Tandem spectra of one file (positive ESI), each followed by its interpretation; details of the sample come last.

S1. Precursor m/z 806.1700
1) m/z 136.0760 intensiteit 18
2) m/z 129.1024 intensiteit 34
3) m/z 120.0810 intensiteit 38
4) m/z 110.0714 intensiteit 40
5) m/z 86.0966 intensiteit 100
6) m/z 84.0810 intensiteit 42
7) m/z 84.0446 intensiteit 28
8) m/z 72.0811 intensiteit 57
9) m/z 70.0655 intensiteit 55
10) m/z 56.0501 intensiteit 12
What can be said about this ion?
Small ions: 136.0760 C8H10NO+, 129.1024 C6H13N2O+, 120.0810 C8H10N+, 110.0714 C5H8N3+, 86.0966 C5H12N+, 84.0810 C5H10N+, 84.0446 C4H6NO+, 72.0811 C4H10N+, 70.0655 C4H8N+, 56.0501 C3H6N+. Commonly read as 136.0760 (tyrosine immonium), 120.0810 (phenylalanine immonium), 110.0714 (histidine immonium), though other structures fit. No formula scored well. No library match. Retention 4.7 min.

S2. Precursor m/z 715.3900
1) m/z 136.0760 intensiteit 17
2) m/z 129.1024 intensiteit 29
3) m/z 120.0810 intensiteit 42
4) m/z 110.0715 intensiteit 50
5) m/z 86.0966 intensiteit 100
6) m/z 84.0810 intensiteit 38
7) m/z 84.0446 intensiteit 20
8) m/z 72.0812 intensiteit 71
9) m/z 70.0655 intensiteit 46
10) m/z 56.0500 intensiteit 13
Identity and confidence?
Small ions: 136.0760 C8H10NO+, 129.1024 C6H13N2O+, 120.0810 C8H10N+, 110.0715 C5H8N3+, 86.0966 C5H12N+, 84.0810 C5H10N+, 84.0446 C4H6NO+, 72.0812 C4H10N+, 70.0655 C4H8N+, 56.0500 C3H6N+. Commonly read as 136.0760 (tyrosine immonium), 120.0810 (phenylalanine immonium), 110.0715 (histidine immonium), though other structures fit. No formula scored well. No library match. Retention 4.7 min.

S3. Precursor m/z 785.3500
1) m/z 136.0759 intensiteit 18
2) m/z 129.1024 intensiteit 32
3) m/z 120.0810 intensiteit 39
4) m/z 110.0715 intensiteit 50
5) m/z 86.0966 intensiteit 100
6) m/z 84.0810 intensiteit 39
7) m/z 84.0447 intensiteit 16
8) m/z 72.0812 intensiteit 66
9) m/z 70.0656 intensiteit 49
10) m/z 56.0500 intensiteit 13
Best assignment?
Small ions: 136.0759 C8H10NO+, 129.1024 C6H13N2O+, 120.0810 C8H10N+, 110.0715 C5H8N3+, 86.0966 C5H12N+, 84.0810 C5H10N+, 84.0447 C4H6NO+, 72.0812 C4H10N+, 70.0656 C4H8N+, 56.0500 C3H6N+. Commonly read as 136.0759 (tyrosine immonium), 120.0810 (phenylalanine immonium), 110.0715 (histidine immonium), though other structures fit. No formula scored well. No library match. Retention 5.2 min.

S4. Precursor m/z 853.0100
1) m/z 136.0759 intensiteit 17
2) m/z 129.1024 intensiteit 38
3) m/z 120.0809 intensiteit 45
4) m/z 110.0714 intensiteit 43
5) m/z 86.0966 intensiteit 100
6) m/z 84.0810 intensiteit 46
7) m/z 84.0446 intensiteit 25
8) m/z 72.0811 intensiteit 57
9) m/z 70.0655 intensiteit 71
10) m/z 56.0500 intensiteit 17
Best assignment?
Small ions: 136.0759 C8H10NO+, 129.1024 C6H13N2O+, 120.0809 C8H10N+, 110.0714 C5H8N3+, 86.0966 C5H12N+, 84.0810 C5H10N+, 84.0446 C4H6NO+, 72.0811 C4H10N+, 70.0655 C4H8N+, 56.0500 C3H6N+. Commonly read as 136.0759 (tyrosine immonium), 120.0809 (phenylalanine immonium), 110.0714 (histidine immonium), though other structures fit. No formula scored well. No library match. Retention 5.0 min.

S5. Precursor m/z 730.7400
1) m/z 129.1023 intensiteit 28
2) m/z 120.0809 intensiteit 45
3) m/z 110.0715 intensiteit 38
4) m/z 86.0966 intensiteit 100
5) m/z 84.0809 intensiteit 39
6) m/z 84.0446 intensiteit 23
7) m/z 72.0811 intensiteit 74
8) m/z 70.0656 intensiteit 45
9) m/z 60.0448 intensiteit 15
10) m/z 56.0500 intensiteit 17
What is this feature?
Small ions: 129.1023 C6H13N2O+, 120.0809 C8H10N+, 110.0715 C5H8N3+, 86.0966 C5H12N+, 84.0809 C5H10N+, 84.0446 C4H6NO+, 72.0811 C4H10N+, 70.0656 C4H8N+, 60.0448 C2H6NO+, 56.0500 C3H6N+. Commonly read as 120.0809 (phenylalanine immonium), 110.0715 (histidine immonium), 86.0966 (leucine or isoleucine immonium), though other structures fit. No formula scored well. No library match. Retention 5.3 min.

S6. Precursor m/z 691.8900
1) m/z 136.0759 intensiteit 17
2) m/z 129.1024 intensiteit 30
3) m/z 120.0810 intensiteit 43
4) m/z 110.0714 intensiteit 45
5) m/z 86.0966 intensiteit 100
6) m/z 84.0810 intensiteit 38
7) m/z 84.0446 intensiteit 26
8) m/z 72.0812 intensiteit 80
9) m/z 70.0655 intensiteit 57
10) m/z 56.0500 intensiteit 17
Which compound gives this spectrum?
Small ions: 136.0759 C8H10NO+, 129.1024 C6H13N2O+, 120.0810 C8H10N+, 110.0714 C5H8N3+, 86.0966 C5H12N+, 84.0810 C5H10N+, 84.0446 C4H6NO+, 72.0812 C4H10N+, 70.0655 C4H8N+, 56.0500 C3H6N+. Commonly read as 136.0759 (tyrosine immonium), 120.0810 (phenylalanine immonium), 110.0714 (histidine immonium), though other structures fit. No formula scored well. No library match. Retention 4.7 min.

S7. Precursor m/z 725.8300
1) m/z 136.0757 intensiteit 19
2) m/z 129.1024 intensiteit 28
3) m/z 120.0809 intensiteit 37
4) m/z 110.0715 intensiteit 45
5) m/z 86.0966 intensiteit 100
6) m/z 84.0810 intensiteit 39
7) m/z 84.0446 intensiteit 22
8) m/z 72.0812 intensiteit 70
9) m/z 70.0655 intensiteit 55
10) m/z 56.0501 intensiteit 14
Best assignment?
Small ions: 136.0757 C8H10NO+, 129.1024 C6H13N2O+, 120.0809 C8H10N+, 110.0715 C5H8N3+, 86.0966 C5H12N+, 84.0810 C5H10N+, 84.0446 C4H6NO+, 72.0812 C4H10N+, 70.0655 C4H8N+, 56.0501 C3H6N+. Commonly read as 136.0757 (tyrosine immonium), 120.0809 (phenylalanine immonium), 110.0715 (histidine immonium), though other structures fit. No formula scored well. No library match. Retention 4.9 min.

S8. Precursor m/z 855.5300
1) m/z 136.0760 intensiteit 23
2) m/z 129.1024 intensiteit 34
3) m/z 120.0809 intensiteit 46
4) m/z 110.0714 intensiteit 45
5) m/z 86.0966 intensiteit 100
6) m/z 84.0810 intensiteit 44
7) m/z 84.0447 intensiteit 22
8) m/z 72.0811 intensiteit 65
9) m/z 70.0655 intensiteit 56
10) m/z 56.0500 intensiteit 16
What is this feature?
Small ions: 136.0760 C8H10NO+, 129.1024 C6H13N2O+, 120.0809 C8H10N+, 110.0714 C5H8N3+, 86.0966 C5H12N+, 84.0810 C5H10N+, 84.0447 C4H6NO+, 72.0811 C4H10N+, 70.0655 C4H8N+, 56.0500 C3H6N+. Commonly read as 136.0760 (tyrosine immonium), 120.0809 (phenylalanine immonium), 110.0714 (histidine immonium), though other structures fit. No formula scored well. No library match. Retention 5.0 min.

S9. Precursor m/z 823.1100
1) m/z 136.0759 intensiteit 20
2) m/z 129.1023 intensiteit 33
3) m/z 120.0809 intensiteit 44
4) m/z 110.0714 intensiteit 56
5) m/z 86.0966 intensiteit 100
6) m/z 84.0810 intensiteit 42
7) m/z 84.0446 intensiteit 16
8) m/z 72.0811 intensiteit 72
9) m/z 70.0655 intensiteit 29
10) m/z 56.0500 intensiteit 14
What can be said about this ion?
Small ions: 136.0759 C8H10NO+, 129.1023 C6H13N2O+, 120.0809 C8H10N+, 110.0714 C5H8N3+, 86.0966 C5H12N+, 84.0810 C5H10N+, 84.0446 C4H6NO+, 72.0811 C4H10N+, 70.0655 C4H8N+, 56.0500 C3H6N+. Commonly read as 136.0759 (tyrosine immonium), 120.0809 (phenylalanine immonium), 110.0714 (histidine immonium), though other structures fit. No formula scored well. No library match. Retention 4.6 min.

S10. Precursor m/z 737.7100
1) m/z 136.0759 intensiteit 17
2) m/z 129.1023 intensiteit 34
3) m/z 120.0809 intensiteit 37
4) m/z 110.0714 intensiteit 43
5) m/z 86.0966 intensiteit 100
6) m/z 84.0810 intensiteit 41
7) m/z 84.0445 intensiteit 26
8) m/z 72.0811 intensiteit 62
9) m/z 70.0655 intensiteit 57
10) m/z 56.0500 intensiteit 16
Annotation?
Small ions: 136.0759 C8H10NO+, 129.1023 C6H13N2O+, 120.0809 C8H10N+, 110.0714 C5H8N3+, 86.0966 C5H12N+, 84.0810 C5H10N+, 84.0445 C4H6NO+, 72.0811 C4H10N+, 70.0655 C4H8N+, 56.0500 C3H6N+. Commonly read as 136.0759 (tyrosine immonium), 120.0809 (phenylalanine immonium), 110.0714 (histidine immonium), though other structures fit. No formula scored well. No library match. Retention 4.6 min.

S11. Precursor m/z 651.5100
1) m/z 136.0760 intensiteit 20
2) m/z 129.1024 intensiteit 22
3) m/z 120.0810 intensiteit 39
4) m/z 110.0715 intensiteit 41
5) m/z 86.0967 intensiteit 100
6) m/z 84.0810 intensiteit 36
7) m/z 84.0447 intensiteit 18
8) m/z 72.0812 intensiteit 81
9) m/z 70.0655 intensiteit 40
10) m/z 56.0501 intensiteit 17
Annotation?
Small ions: 136.0760 C8H10NO+, 129.1024 C6H13N2O+, 120.0810 C8H10N+, 110.0715 C5H8N3+, 86.0967 C5H12N+, 84.0810 C5H10N+, 84.0447 C4H6NO+, 72.0812 C4H10N+, 70.0655 C4H8N+, 56.0501 C3H6N+. Commonly read as 136.0760 (tyrosine immonium), 120.0810 (phenylalanine immonium), 110.0715 (histidine immonium), though other structures fit. No formula scored well. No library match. Retention 4.8 min.

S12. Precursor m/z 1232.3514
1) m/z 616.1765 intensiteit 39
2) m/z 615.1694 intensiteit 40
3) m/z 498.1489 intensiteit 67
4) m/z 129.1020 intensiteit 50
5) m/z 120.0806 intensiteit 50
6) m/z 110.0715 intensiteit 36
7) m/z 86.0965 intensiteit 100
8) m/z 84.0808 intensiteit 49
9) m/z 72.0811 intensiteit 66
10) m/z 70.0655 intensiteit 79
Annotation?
Small ions: 129.1020 C6H13N2O+, 120.0806 C8H10N+, 110.0715 C5H8N3+, 86.0965 C5H12N+, 84.0808 C5H10N+, 72.0811 C4H10N+, 70.0655 C4H8N+. Commonly read as 120.0806 (phenylalanine immonium), 110.0715 (histidine immonium), 86.0965 (leucine or isoleucine immonium), though other structures fit. No formula scored well. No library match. Retention 5.3 min.

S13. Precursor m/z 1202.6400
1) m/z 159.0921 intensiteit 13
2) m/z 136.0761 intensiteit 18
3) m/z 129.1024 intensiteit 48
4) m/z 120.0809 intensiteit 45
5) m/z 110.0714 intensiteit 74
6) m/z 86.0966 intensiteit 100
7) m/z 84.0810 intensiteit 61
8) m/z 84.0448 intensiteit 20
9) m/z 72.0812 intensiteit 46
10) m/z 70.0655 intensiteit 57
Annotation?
Small ions: 159.0921 C10H11N2+, 136.0761 C8H10NO+, 129.1024 C6H13N2O+, 120.0809 C8H10N+, 110.0714 C5H8N3+, 86.0966 C5H12N+, 84.0810 C5H10N+, 84.0448 C4H6NO+, 72.0812 C4H10N+, 70.0655 C4H8N+. Commonly read as 136.0761 (tyrosine immonium), 120.0809 (phenylalanine immonium), 110.0714 (histidine immonium), though other structures fit. No formula scored well. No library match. Retention 4.9 min.

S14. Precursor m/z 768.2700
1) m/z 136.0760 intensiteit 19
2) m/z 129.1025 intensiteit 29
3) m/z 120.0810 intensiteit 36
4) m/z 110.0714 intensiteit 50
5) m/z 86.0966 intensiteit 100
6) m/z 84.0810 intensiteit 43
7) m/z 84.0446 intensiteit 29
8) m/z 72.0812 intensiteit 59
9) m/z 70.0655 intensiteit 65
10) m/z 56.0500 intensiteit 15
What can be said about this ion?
Small ions: 136.0760 C8H10NO+, 129.1025 C6H13N2O+, 120.0810 C8H10N+, 110.0714 C5H8N3+, 86.0966 C5H12N+, 84.0810 C5H10N+, 84.0446 C4H6NO+, 72.0812 C4H10N+, 70.0655 C4H8N+, 56.0500 C3H6N+. Commonly read as 136.0760 (tyrosine immonium), 120.0810 (phenylalanine immonium), 110.0714 (histidine immonium), though other structures fit. No formula scored well. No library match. Retention 4.6 min.

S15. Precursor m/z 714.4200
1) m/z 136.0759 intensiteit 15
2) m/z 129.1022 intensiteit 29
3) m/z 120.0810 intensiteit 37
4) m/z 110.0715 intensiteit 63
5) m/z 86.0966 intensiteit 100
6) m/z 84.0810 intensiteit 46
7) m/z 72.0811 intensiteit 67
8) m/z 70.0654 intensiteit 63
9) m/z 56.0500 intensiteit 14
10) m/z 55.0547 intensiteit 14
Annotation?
Small ions: 136.0759 C8H10NO+, 129.1022 C6H13N2O+, 120.0810 C8H10N+, 110.0715 C5H8N3+, 86.0966 C5H12N+, 84.0810 C5H10N+, 72.0811 C4H10N+, 70.0654 C4H8N+, 56.0500 C3H6N+, 55.0547 C4H7+. Commonly read as 136.0759 (tyrosine immonium), 120.0810 (phenylalanine immonium), 110.0715 (histidine immonium), though other structures fit. No formula scored well. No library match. Retention 6.1 min.

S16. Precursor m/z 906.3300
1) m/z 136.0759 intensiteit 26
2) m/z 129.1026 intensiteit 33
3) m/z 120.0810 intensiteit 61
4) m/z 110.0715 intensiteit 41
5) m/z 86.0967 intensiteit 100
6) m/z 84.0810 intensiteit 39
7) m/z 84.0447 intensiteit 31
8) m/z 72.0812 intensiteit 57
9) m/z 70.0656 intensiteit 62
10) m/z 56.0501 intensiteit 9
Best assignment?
Small ions: 136.0759 C8H10NO+, 129.1026 C6H13N2O+, 120.0810 C8H10N+, 110.0715 C5H8N3+, 86.0967 C5H12N+, 84.0810 C5H10N+, 84.0447 C4H6NO+, 72.0812 C4H10N+, 70.0656 C4H8N+, 56.0501 C3H6N+. Commonly read as 136.0759 (tyrosine immonium), 120.0810 (phenylalanine immonium), 110.0715 (histidine immonium), though other structures fit. No formula scored well. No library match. Retention 5.1 min.

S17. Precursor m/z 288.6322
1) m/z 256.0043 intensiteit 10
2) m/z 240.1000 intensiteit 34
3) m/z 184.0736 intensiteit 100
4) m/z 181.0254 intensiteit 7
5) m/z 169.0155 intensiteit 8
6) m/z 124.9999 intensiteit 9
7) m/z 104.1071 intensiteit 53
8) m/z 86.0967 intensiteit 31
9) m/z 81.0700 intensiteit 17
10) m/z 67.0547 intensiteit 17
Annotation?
Small ions: 86.0967 C5H12N+, 81.0700 C6H9+, 67.0547 C5H7+. No formula scored well. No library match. Retention 6.0 min.

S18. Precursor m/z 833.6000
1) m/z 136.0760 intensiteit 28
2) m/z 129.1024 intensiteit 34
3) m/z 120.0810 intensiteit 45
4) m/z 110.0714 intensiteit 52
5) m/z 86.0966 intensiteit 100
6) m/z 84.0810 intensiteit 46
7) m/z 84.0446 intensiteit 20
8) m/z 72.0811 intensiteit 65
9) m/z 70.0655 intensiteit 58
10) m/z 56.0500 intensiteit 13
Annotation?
Small ions: 136.0760 C8H10NO+, 129.1024 C6H13N2O+, 120.0810 C8H10N+, 110.0714 C5H8N3+, 86.0966 C5H12N+, 84.0810 C5H10N+, 84.0446 C4H6NO+, 72.0811 C4H10N+, 70.0655 C4H8N+, 56.0500 C3H6N+. Commonly read as 136.0760 (tyrosine immonium), 120.0810 (phenylalanine immonium), 110.0714 (histidine immonium), though other structures fit. No formula scored well. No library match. Retention 4.7 min.

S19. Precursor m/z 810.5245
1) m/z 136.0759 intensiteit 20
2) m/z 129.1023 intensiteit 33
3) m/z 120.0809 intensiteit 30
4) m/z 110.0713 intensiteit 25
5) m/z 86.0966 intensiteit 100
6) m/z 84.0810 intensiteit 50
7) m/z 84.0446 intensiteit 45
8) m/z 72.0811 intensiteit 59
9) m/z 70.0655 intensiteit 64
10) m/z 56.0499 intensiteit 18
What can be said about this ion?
Small ions: 136.0759 C8H10NO+, 129.1023 C6H13N2O+, 120.0809 C8H10N+, 110.0713 C5H8N3+, 86.0966 C5H12N+, 84.0810 C5H10N+, 84.0446 C4H6NO+, 72.0811 C4H10N+, 70.0655 C4H8N+, 56.0499 C3H6N+. Commonly read as 136.0759 (tyrosine immonium), 120.0809 (phenylalanine immonium), 110.0713 (histidine immonium), though other structures fit. No formula scored well. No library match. Retention 5.5 min.

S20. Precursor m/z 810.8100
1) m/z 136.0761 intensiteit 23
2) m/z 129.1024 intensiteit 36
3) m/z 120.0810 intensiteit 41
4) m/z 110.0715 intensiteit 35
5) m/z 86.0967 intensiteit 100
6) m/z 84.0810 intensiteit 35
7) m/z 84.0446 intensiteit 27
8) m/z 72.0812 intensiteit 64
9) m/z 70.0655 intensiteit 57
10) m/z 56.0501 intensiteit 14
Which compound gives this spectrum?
Small ions: 136.0761 C8H10NO+, 129.1024 C6H13N2O+, 120.0810 C8H10N+, 110.0715 C5H8N3+, 86.0967 C5H12N+, 84.0810 C5H10N+, 84.0446 C4H6NO+, 72.0812 C4H10N+, 70.0655 C4H8N+, 56.0501 C3H6N+. Commonly read as 136.0761 (tyrosine immonium), 120.0810 (phenylalanine immonium), 110.0715 (histidine immonium), though other structures fit. No formula scored well. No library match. Retention 4.8 min.

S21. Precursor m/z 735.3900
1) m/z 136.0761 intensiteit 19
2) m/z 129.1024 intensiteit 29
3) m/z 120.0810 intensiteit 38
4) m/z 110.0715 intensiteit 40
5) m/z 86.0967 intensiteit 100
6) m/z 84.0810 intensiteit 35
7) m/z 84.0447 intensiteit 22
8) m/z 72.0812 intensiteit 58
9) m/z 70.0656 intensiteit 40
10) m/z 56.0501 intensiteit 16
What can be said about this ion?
Small ions: 136.0761 C8H10NO+, 129.1024 C6H13N2O+, 120.0810 C8H10N+, 110.0715 C5H8N3+, 86.0967 C5H12N+, 84.0810 C5H10N+, 84.0447 C4H6NO+, 72.0812 C4H10N+, 70.0656 C4H8N+, 56.0501 C3H6N+. Commonly read as 136.0761 (tyrosine immonium), 120.0810 (phenylalanine immonium), 110.0715 (histidine immonium), though other structures fit. No formula scored well. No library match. Retention 4.7 min.

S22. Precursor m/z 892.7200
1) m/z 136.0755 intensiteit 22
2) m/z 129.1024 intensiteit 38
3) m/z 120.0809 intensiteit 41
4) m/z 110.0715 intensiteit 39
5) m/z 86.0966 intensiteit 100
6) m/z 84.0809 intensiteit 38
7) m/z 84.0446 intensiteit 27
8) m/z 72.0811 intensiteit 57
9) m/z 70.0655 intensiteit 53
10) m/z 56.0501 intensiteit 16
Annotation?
Small ions: 136.0755 C8H10NO+, 129.1024 C6H13N2O+, 120.0809 C8H10N+, 110.0715 C5H8N3+, 86.0966 C5H12N+, 84.0809 C5H10N+, 84.0446 C4H6NO+, 72.0811 C4H10N+, 70.0655 C4H8N+, 56.0501 C3H6N+. Commonly read as 136.0755 (tyrosine immonium), 120.0809 (phenylalanine immonium), 110.0715 (histidine immonium), though other structures fit. No formula scored well. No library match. Retention 5.4 min.

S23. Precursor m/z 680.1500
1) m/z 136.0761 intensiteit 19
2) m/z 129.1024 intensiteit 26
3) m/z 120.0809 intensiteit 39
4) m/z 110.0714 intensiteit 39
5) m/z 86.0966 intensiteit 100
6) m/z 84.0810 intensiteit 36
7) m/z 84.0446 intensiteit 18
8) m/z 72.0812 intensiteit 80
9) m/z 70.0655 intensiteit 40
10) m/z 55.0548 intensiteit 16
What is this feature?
Small ions: 136.0761 C8H10NO+, 129.1024 C6H13N2O+, 120.0809 C8H10N+, 110.0714 C5H8N3+, 86.0966 C5H12N+, 84.0810 C5H10N+, 84.0446 C4H6NO+, 72.0812 C4H10N+, 70.0655 C4H8N+, 55.0548 C4H7+. Commonly read as 136.0761 (tyrosine immonium), 120.0809 (phenylalanine immonium), 110.0714 (histidine immonium), though other structures fit. No formula scored well. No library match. Retention 5.0 min.

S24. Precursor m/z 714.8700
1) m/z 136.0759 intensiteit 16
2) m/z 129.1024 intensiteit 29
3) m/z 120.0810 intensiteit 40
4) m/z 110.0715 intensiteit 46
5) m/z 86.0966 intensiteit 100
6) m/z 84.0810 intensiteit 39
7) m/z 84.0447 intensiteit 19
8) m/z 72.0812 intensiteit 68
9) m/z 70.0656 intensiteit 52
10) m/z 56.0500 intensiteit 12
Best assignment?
Small ions: 136.0759 C8H10NO+, 129.1024 C6H13N2O+, 120.0810 C8H10N+, 110.0715 C5H8N3+, 86.0966 C5H12N+, 84.0810 C5H10N+, 84.0447 C4H6NO+, 72.0812 C4H10N+, 70.0656 C4H8N+, 56.0500 C3H6N+. Commonly read as 136.0759 (tyrosine immonium), 120.0810 (phenylalanine immonium), 110.0715 (histidine immonium), though other structures fit. No formula scored well. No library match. Retention 4.7 min.

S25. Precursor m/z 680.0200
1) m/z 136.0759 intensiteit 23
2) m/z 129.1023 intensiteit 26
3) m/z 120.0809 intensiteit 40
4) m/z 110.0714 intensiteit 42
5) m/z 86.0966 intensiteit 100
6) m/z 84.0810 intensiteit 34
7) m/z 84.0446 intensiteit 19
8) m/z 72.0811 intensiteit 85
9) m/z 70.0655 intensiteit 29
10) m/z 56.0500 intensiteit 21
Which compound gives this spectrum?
Small ions: 136.0759 C8H10NO+, 129.1023 C6H13N2O+, 120.0809 C8H10N+, 110.0714 C5H8N3+, 86.0966 C5H12N+, 84.0810 C5H10N+, 84.0446 C4H6NO+, 72.0811 C4H10N+, 70.0655 C4H8N+, 56.0500 C3H6N+. Commonly read as 136.0759 (tyrosine immonium), 120.0809 (phenylalanine immonium), 110.0714 (histidine immonium), though other structures fit. No formula scored well. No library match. Retention 4.6 min.

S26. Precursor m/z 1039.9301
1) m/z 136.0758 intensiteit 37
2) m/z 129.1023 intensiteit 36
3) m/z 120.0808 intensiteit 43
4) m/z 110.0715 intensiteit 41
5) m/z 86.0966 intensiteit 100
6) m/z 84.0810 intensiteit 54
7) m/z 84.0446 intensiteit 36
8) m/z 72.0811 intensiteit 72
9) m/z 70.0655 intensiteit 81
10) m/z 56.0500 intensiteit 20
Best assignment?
Small ions: 136.0758 C8H10NO+, 129.1023 C6H13N2O+, 120.0808 C8H10N+, 110.0715 C5H8N3+, 86.0966 C5H12N+, 84.0810 C5H10N+, 84.0446 C4H6NO+, 72.0811 C4H10N+, 70.0655 C4H8N+, 56.0500 C3H6N+. Commonly read as 136.0758 (tyrosine immonium), 120.0808 (phenylalanine immonium), 110.0715 (histidine immonium), though other structures fit. No formula scored well. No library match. Retention 5.5 min.

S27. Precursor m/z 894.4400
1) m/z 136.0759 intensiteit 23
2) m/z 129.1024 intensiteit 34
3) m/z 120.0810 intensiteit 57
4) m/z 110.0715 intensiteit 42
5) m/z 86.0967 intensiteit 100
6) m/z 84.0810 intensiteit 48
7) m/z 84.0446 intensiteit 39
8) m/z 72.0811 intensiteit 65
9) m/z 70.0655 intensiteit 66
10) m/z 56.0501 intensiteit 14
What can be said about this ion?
Small ions: 136.0759 C8H10NO+, 129.1024 C6H13N2O+, 120.0810 C8H10N+, 110.0715 C5H8N3+, 86.0967 C5H12N+, 84.0810 C5H10N+, 84.0446 C4H6NO+, 72.0811 C4H10N+, 70.0655 C4H8N+, 56.0501 C3H6N+. Commonly read as 136.0759 (tyrosine immonium), 120.0810 (phenylalanine immonium), 110.0715 (histidine immonium), though other structures fit. No formula scored well. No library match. Retention 5.0 min.

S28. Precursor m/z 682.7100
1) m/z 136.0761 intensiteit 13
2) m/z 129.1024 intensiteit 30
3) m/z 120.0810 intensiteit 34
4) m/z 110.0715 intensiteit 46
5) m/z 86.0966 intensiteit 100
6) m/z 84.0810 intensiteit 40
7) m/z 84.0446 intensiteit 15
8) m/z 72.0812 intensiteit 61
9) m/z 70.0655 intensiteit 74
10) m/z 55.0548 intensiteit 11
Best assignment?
Small ions: 136.0761 C8H10NO+, 129.1024 C6H13N2O+, 120.0810 C8H10N+, 110.0715 C5H8N3+, 86.0966 C5H12N+, 84.0810 C5H10N+, 84.0446 C4H6NO+, 72.0812 C4H10N+, 70.0655 C4H8N+, 55.0548 C4H7+. Commonly read as 120.0810 (phenylalanine immonium), 110.0715 (histidine immonium), 84.0810 (lysine or pipecolate immonium), though other structures fit. No formula scored well. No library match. Retention 4.9 min.

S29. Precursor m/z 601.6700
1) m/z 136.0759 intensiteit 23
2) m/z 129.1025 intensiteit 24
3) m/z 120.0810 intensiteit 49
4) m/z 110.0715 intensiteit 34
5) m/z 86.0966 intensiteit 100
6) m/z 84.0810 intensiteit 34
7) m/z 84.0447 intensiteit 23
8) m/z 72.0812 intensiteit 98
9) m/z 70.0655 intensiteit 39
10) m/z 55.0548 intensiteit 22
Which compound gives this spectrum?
Small ions: 136.0759 C8H10NO+, 129.1025 C6H13N2O+, 120.0810 C8H10N+, 110.0715 C5H8N3+, 86.0966 C5H12N+, 84.0810 C5H10N+, 84.0447 C4H6NO+, 72.0812 C4H10N+, 70.0655 C4H8N+, 55.0548 C4H7+. Commonly read as 136.0759 (tyrosine immonium), 120.0810 (phenylalanine immonium), 110.0715 (histidine immonium), though other structures fit. No formula scored well. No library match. Retention 4.7 min.

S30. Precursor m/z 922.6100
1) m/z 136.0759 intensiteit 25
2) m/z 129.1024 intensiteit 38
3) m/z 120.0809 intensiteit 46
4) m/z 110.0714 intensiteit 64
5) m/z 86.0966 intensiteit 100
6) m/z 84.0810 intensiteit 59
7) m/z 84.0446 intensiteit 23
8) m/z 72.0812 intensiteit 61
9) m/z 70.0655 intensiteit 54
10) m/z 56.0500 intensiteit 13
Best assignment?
Small ions: 136.0759 C8H10NO+, 129.1024 C6H13N2O+, 120.0809 C8H10N+, 110.0714 C5H8N3+, 86.0966 C5H12N+, 84.0810 C5H10N+, 84.0446 C4H6NO+, 72.0812 C4H10N+, 70.0655 C4H8N+, 56.0500 C3H6N+. Commonly read as 136.0759 (tyrosine immonium), 120.0809 (phenylalanine immonium), 110.0714 (histidine immonium), though other structures fit. No formula scored well. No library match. Retention 4.8 min.

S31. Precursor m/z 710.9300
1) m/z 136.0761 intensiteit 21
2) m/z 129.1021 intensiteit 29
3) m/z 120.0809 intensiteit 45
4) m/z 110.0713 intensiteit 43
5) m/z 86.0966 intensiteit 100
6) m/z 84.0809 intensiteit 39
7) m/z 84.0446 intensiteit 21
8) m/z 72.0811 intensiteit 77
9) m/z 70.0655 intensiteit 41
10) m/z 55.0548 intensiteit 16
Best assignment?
Small ions: 136.0761 C8H10NO+, 129.1021 C6H13N2O+, 120.0809 C8H10N+, 110.0713 C5H8N3+, 86.0966 C5H12N+, 84.0809 C5H10N+, 84.0446 C4H6NO+, 72.0811 C4H10N+, 70.0655 C4H8N+, 55.0548 C4H7+. Commonly read as 136.0761 (tyrosine immonium), 120.0809 (phenylalanine immonium), 110.0713 (histidine immonium), though other structures fit. No formula scored well. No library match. Retention 5.8 min.

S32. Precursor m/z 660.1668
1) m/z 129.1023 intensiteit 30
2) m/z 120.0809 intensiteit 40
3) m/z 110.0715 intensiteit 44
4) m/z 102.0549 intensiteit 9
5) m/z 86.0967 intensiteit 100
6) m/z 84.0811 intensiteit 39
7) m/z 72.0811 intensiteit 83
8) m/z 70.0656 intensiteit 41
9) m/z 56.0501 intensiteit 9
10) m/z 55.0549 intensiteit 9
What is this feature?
Small ions: 129.1023 C6H13N2O+, 120.0809 C8H10N+, 110.0715 C5H8N3+, 102.0549 C4H8NO2+, 86.0967 C5H12N+, 84.0811 C5H10N+, 72.0811 C4H10N+, 70.0656 C4H8N+, 56.0501 C3H6N+. Commonly read as 120.0809 (phenylalanine immonium), 110.0715 (histidine immonium), 86.0967 (leucine or isoleucine immonium), though other structures fit. No formula scored well. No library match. Retention 5.3 min.

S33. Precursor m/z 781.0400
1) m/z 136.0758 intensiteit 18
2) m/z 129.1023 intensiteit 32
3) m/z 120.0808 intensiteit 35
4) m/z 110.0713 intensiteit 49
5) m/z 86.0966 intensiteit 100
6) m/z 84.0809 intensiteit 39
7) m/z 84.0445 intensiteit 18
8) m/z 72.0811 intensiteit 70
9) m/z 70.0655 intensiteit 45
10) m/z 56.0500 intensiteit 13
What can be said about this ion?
Small ions: 136.0758 C8H10NO+, 129.1023 C6H13N2O+, 120.0808 C8H10N+, 110.0713 C5H8N3+, 86.0966 C5H12N+, 84.0809 C5H10N+, 84.0445 C4H6NO+, 72.0811 C4H10N+, 70.0655 C4H8N+, 56.0500 C3H6N+. Commonly read as 136.0758 (tyrosine immonium), 120.0808 (phenylalanine immonium), 110.0713 (histidine immonium), though other structures fit. No formula scored well. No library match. Retention 5.5 min.

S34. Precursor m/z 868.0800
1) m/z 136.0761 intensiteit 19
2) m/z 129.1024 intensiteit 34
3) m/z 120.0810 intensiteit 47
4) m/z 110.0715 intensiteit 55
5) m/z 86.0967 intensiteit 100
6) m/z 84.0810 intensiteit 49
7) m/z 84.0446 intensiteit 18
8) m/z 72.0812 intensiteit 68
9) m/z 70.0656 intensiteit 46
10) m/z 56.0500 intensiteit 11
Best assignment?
Small ions: 136.0761 C8H10NO+, 129.1024 C6H13N2O+, 120.0810 C8H10N+, 110.0715 C5H8N3+, 86.0967 C5H12N+, 84.0810 C5H10N+, 84.0446 C4H6NO+, 72.0812 C4H10N+, 70.0656 C4H8N+, 56.0500 C3H6N+. Commonly read as 136.0761 (tyrosine immonium), 120.0810 (phenylalanine immonium), 110.0715 (histidine immonium), though other structures fit. No formula scored well. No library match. Retention 5.2 min.

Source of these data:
Species: Mus musculus
Instrument: Q Exactive
Study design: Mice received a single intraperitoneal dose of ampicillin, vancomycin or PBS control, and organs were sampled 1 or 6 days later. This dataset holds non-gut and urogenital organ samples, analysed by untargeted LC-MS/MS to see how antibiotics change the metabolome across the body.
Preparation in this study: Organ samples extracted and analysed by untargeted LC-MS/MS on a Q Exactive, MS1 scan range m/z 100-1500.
Sex: female
Material: lung
Project: ABX 3D Mouse Plates 22-28
Accession: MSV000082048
